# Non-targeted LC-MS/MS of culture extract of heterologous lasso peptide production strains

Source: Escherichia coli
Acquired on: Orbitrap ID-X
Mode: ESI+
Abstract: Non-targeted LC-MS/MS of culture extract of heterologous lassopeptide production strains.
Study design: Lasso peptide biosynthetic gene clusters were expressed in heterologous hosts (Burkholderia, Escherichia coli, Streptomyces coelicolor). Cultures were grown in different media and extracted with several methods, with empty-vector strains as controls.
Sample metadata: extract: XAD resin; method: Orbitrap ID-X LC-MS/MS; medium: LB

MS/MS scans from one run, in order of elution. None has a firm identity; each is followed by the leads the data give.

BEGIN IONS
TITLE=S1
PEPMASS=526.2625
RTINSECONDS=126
71.068 4
84.081 6 C5H10N+
86.096 9 C5H12N+
98.060 5 C5H8NO+
110.071 23 C5H8N3+
126.055 4
126.128 3
129.102 7 C6H13N2O+
130.086 4 C6H12NO2+
147.113 9 C6H15N2O2+
148.116 3
157.134 7 C8H17N2O+
158.137 3
169.061 4
171.149 12 C9H19N2O+
172.153 5
187.071 3
209.103 5 C9H13N4O2+
213.124 5 C10H17N2O3+
226.155 7 C11H20N3O2+
227.114 24 C9H15N4O3+
227.158 5
238.192 3
239.195 4
244.166 38 C11H22N3O3+
245.169 29
254.186 10 C13H24N3O2+
255.190 10
282.182 14 C14H24N3O3+
283.185 17
308.173 3
324.211 4
341.218 59
342.222 100
397.221 6
526.262 3 C22H36N7O8+ (precursor)
END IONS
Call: [M+H]+ of C22H35N7O8; a weak lead is CC(C)CC(NC(=O)CNC(=O)C(N)CCC(=O)O)C(=O)NC(Cc1cnc[nH]1)C(=O)NC(C)C(=O)O or something close to it. Confidence 0.51.
Structure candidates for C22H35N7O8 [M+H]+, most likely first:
CC(C)CC(NC(=O)CNC(=O)C(N)CCC(=O)O)C(=O)NC(Cc1cnc[nH]1)C(=O)NC(C)C(=O)O, p=0.10
other, p=0.90

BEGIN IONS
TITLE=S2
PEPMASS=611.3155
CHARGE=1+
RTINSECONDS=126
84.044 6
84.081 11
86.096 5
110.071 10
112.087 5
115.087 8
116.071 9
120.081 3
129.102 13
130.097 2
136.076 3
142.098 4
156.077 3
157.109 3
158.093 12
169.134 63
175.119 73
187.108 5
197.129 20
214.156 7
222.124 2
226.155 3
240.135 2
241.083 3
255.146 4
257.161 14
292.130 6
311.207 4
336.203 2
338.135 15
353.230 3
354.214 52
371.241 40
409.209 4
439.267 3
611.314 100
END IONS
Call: By mass alone: 169.134 C9H17N2O+, 158.093 C6H12N3O2+, 142.098 C6H12N3O+, 129.102 C6H13N2O+, 116.071 C5H10NO2+, 115.087 C5H11N2O+, 112.087 C5H10N3+, 110.071 C5H8N3+, 86.096 C5H12N+, 84.081 C5H10N+, 84.044 C4H6NO+. No formula scored well. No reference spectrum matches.

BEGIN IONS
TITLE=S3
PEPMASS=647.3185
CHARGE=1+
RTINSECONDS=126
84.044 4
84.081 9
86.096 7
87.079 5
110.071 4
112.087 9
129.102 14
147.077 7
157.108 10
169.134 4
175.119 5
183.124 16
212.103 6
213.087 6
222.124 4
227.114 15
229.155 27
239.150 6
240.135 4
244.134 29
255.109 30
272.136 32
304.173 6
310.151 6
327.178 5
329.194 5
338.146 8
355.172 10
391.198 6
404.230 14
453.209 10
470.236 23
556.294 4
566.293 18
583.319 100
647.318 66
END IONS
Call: By mass alone: 157.108 C6H13N4O+, 147.077 C5H11N2O3+, 129.102 C6H13N2O+, 112.087 C5H10N3+, 86.096 C5H12N+, 84.081 C5H10N+. No formula scored well. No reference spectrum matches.

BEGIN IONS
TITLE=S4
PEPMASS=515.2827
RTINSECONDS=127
70.065 72 C4H8N+
72.081 3
84.045 3
84.081 5 C5H10N+
86.097 11 C5H12N+
101.071 2
110.071 8 C5H8N3+
115.087 17 C5H11N2O+
129.102 9 C6H13N2O+
157.134 9 C8H17N2O+
198.124 14 C9H16N3O2+
199.072 2
203.103 3
209.140 9 C10H17N4O+
216.098 14 C8H14N3O4+
217.083 11
226.119 64 C10H16N3O3+
230.114 2
234.109 10 C8H16N3O5+
237.135 8 C11H17N4O2+
244.130 3
313.151 6 C13H21N4O5+
314.135 12 C13H20N3O6+
331.162 100 C13H23N4O6+
382.188 4 C20H24N5O3+
515.285 2 C22H39N6O8+ (precursor)
END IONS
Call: Likely formula C22H38N6O8 ([M+H]+, ion C22H39N6O8+). Likely class: Polypeptides. Confidence 0.72.
Structure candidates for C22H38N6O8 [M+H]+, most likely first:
CC(C)CC(NC(=O)C(C)N)C(=O)N1CCCC1C(=O)NC(CCC(N)=O)C(=O)NC(CO)C(=O)O (in silico), p=0.09
CC(C)CC(N)C(=O)NC(C)C(=O)N1CCCC1C(=O)NC(C)C(=O)NCC(=O)NC(CO)C(=O)O (in silico), p=0.04
other, p=0.87

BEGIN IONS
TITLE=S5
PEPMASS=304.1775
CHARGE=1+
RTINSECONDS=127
60.056 11
70.065 14 C4H8N+
84.081 2
86.096 3
91.054 14 C7H7+
98.060 43 C5H8NO+
110.071 3
112.087 4 C5H10N3+
115.087 3
120.081 26 C8H10N+
130.065 4
172.112 7 C12H14N+
175.087 11 C10H11N2O+
200.107 17 C13H14NO+
216.150 4 C13H18N3+ loss of C2H4N2O2
217.134 57 C13H17N2O+ loss of C2H5N3O
244.145 5 C14H18N3O+ loss of CH4N2O
245.129 100 C14H17N2O2+ loss of CH5N3
287.151 6 C15H19N4O2+ loss of NH3
304.177 28 C15H22N5O2+ (precursor)
END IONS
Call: [M+H]+ of C15H21N5O2; probably N=C(N)NCCCC1NC(=O)C(Cc2ccccc2)NC1=O or a near isomer. Likely class: Carboxylic acids and derivatives. Confidence 0.74.
Structure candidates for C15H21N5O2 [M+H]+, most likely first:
N=C(N)NCCCC1NC(=O)C(Cc2ccccc2)NC1=O, p=0.74
other, p=0.26

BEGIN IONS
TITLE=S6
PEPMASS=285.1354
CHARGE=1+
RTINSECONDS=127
70.065 3
81.045 2
82.053 8
83.060 8 C4H7N2+
93.045 2
95.060 3
110.071 100 C5H8N3+
120.081 24 C8H10N+
166.061 6 C7H8N3O2+
212.119 12 C13H14N3+ loss of C2H3NO2
257.140 3
285.135 8 C15H17N4O2+ (precursor)
END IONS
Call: [M+H]+ of C15H16N4O2; probably CYCLO(-HIS-PHE), O=C1NC(Cc2cnc[nH]2)C(=O)NC1Cc1ccccc1 or a near isomer. Likely class: Carboxylic acids and derivatives. Confidence 0.71.
Structure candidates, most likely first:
CYCLO(-HIS-PHE), O=C1NC(Cc2cnc[nH]2)C(=O)NC1Cc1ccccc1 as [M+H]+, p=0.71
Phe-his, NC(Cc1ccccc1)C(=O)NC(Cc1cnc[nH]1)C(=O)O as [M+H-H2O]+, p=0.09
other, p=0.20

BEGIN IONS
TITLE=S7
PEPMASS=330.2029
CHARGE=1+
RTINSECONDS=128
70.065 100 C4H8N+
72.081 3
74.060 3
86.097 18 C5H12N+
98.060 3
102.055 2
120.066 4 C4H10NO3+
183.150 7 C10H19N2O+
199.108 3
211.145 3
217.119 43 C9H17N2O4+
END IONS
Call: [M+H]+ of C15H27N3O5; a weak lead is Ile-Pro-Thr, CCC(C)C(N)C(=O)N1CCCC1C(=O)NC(C(=O)O)C(C)O or something close to it. Likely class: Carboxylic acids and derivatives. Confidence 0.62.
Structure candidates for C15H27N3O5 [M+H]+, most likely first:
Ile-Pro-Thr, CCC(C)C(N)C(=O)N1CCCC1C(=O)NC(C(=O)O)C(C)O, p=0.62
Leu-Pro-Thr, CC(C)CC(N)C(=O)N1CCCC1C(=O)NC(C(=O)O)C(C)O, p=0.12
other, p=0.26

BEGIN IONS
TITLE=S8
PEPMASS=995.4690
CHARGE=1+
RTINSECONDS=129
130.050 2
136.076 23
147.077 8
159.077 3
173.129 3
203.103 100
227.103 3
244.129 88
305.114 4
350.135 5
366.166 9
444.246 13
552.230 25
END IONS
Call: By mass alone: 147.077 C5H11N2O3+, 136.076 C8H10NO+. No formula scored well. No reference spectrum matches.

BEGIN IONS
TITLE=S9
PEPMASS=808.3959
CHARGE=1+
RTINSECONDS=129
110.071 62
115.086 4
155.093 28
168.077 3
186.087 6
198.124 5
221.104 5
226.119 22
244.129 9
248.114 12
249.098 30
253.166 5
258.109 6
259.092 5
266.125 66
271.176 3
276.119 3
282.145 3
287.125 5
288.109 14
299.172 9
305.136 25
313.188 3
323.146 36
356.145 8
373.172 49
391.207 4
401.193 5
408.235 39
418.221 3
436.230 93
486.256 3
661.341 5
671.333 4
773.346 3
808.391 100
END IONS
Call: By mass alone: 155.093 C6H11N4O+, 110.071 C5H8N3+. No formula scored well. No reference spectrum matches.

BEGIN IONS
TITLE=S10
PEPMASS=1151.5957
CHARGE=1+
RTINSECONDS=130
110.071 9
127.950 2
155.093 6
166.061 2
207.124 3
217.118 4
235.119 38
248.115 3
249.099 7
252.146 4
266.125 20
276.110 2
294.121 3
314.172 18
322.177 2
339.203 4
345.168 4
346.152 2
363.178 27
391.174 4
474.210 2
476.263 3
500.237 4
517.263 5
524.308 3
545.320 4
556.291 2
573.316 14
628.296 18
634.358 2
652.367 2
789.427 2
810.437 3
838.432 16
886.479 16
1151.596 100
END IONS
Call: By mass alone: 155.093 C6H11N4O+, 110.071 C5H8N3+. No formula scored well. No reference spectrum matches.

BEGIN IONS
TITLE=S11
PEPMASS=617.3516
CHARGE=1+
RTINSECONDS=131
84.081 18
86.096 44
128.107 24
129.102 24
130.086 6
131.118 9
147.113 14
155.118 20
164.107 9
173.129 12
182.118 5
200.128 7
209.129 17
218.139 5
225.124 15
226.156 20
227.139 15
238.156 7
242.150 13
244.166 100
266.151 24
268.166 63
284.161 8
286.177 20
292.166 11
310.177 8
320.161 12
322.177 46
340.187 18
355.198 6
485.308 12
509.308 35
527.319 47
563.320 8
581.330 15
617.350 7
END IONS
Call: Mass differences fit 2 H2O to 581.330, C5H8O4 to 485.308. By mass alone: 173.129 C8H17N2O2+, 164.107 C10H14NO+, 155.118 C8H15N2O+, 147.113 C6H15N2O2+, 131.118 C6H15N2O+, 130.086 C6H12NO2+, 129.102 C6H13N2O+, 128.107 C7H14NO+, 86.096 C5H12N+, 84.081 C5H10N+. Formula candidates: C27H49N6O10+ 0.46. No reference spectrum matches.

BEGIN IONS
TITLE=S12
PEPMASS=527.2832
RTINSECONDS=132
71.069 10
72.081 16 C4H10N+
84.044 31 C4H6NO+
84.081 19 C5H10N+
86.097 19 C5H12N+
110.071 16 C5H8N3+
128.071 9 C6H10NO2+
129.102 19 C6H13N2O+
147.113 9 C6H15N2O2+
153.102 62 C8H13N2O+
156.066 8 C7H10NO3+
157.134 7 C8H17N2O+
167.118 12 C9H15N2O+
169.134 8 C9H17N2O+
181.098 35 C9H13N2O2+
195.113 11 C10H15N2O2+
199.108 9 C9H15N2O3+
213.087 9 C9H13N2O4+
213.124 12 C10H17N2O3+
215.139 100 C10H19N2O3+
226.156 8 C11H20N3O2+
244.166 35 C11H22N3O3+
245.169 26
246.171 17
252.098 43 C11H14N3O4+
264.135 12 C13H18N3O3+
268.167 9 C13H22N3O3+
269.125 15 C11H17N4O4+
286.177 19 C13H24N3O4+
296.125 22 C13H18N3O5+
298.177 51 C14H24N3O4+
313.152 7 C13H21N4O5+
341.219 26
342.222 58
343.224 65
527.284 11 C23H39N6O8+ (precursor)
END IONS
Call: Best ion formula, uncertain: C23H39N6O8+. Confidence 0.56.

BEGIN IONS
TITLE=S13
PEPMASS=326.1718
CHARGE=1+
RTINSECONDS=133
70.065 100 C4H8N+
72.081 4
84.081 7 C5H10N+
86.096 14 C5H12N+
98.060 3
110.071 6 C5H8N3+
116.071 7 C5H10NO2+
129.102 2
169.134 23 C9H17N2O+
183.149 4 C10H19N2O+
197.129 6 C10H17N2O2+
211.144 2
213.124 17 C10H17N2O3+
END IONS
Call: Best ion formula, uncertain: C15H24N3O5+. This ion alone may not settle the call. Confidence 0.78.

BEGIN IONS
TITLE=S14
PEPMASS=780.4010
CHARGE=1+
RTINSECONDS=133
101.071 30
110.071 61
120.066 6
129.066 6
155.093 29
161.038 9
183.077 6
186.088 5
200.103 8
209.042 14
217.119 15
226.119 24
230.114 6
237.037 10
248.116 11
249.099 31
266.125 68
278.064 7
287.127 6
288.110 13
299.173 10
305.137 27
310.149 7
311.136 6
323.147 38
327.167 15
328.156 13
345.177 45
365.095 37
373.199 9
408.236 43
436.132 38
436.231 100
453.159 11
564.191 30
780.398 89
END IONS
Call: By mass alone: 155.093 C6H11N4O+, 129.066 C5H9N2O2+, 120.066 C4H10NO3+, 110.071 C5H8N3+, 101.071 C4H9N2O+. No formula scored well. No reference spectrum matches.

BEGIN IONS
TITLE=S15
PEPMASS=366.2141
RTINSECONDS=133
70.065 49 C4H8N+
72.081 4 C4H10N+
84.081 4 C5H10N+
86.097 10 C5H12N+
95.061 3
110.071 74 C5H8N3+
116.071 2
120.081 3
129.102 3
156.077 100 C6H10N3O2+
166.061 8 C7H8N3O2+
178.134 6 C10H16N3+
183.150 14 C10H19N2O+
223.156 12 C11H19N4O+
234.124 6 C12H16N3O2+
235.120 3
251.151 15 C12H19N4O2+
269.162 5 C12H21N4O3+ loss of C5H7NO
366.214 2 C17H28N5O4+ (precursor)
END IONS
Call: [M+H]+ of C17H27N5O4; a weak lead is CC(C)CC(NC(=O)C1CCCN1)C(=O)NC(Cc1cnc[nH]1)C(=O)O or something close to it. Confidence 0.51.
Structure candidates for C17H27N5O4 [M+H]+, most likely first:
CC(C)CC(NC(=O)C1CCCN1)C(=O)NC(Cc1cnc[nH]1)C(=O)O, p=0.18
CCC(C)C(NC(=O)C1CCCN1)C(=O)NC(Cc1cnc[nH]1)C(=O)O, p=0.08
other, p=0.74

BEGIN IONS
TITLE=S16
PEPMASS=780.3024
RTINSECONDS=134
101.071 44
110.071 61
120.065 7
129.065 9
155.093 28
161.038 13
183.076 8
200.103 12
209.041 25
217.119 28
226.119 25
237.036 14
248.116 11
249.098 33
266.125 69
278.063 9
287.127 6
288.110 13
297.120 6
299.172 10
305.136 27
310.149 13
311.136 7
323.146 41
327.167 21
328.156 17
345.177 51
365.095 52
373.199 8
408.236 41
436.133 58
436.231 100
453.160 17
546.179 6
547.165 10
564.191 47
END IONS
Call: By mass alone: 155.093 C6H11N4O+, 129.065 C5H9N2O2+, 120.065 C4H10NO3+, 110.071 C5H8N3+, 101.071 C4H9N2O+. No formula scored well. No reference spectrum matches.
